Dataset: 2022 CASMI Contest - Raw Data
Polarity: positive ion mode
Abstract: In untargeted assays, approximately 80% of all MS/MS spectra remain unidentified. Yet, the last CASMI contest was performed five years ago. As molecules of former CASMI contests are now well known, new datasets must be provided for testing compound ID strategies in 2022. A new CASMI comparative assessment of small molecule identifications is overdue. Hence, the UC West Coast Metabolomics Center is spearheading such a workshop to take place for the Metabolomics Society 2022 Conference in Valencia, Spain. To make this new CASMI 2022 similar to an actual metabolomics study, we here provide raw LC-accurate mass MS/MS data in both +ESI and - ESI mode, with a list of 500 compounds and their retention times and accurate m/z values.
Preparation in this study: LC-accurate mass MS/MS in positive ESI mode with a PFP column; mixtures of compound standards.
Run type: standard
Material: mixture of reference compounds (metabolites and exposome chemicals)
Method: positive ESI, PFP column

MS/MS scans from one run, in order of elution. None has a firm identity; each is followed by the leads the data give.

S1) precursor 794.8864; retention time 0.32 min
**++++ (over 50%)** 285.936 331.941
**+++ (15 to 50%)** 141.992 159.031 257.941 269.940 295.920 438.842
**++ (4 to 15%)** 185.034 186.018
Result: Formula: undetermined. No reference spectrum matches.

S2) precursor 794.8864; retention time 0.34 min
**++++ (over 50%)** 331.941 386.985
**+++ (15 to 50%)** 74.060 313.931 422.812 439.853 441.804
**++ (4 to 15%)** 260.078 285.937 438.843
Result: Small ions: 74.060 C3H8NO+. Formula: undetermined. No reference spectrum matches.

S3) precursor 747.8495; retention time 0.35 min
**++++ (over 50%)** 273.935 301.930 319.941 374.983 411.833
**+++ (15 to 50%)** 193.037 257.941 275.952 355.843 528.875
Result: Formula: undetermined. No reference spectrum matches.

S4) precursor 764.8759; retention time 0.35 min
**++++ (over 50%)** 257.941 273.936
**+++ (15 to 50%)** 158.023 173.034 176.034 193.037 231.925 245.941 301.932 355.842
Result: Formula: undetermined. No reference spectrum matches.

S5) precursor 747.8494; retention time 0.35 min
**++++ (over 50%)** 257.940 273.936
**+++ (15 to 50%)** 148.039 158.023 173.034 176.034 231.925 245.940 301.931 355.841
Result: Small ions: 173.034 C9H5N2O2+. Formula: undetermined. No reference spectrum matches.

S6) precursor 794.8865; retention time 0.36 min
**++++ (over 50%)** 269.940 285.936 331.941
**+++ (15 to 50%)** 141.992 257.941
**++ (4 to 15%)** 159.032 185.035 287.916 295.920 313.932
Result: Formula: undetermined. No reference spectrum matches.

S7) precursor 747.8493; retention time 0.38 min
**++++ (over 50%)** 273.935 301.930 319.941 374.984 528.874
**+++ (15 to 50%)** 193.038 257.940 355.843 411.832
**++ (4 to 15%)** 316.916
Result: Formula: undetermined. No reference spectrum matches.

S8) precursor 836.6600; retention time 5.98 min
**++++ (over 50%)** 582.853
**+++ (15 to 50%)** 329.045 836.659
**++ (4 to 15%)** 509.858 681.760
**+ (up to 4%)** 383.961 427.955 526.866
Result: Tentative composition C49H90NO9+. Much of the strong signal is not assigned to this ion.
